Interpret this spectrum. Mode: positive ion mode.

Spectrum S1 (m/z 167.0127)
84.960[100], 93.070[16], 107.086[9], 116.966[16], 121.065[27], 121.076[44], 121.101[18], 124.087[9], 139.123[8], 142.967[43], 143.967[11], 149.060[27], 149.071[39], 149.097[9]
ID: Reads as inorganic or metal-containing ion. This scan alone may not settle the call. Retention 79 s.

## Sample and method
Organism: Homo sapiens
MS platform: Q Exactive
Preparation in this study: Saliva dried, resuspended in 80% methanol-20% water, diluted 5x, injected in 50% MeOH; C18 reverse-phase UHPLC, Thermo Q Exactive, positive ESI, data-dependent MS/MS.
This injection: extract: 80% methanol; material: saliva; time: 19:00 h
Project: SEED - Saliva Dataset
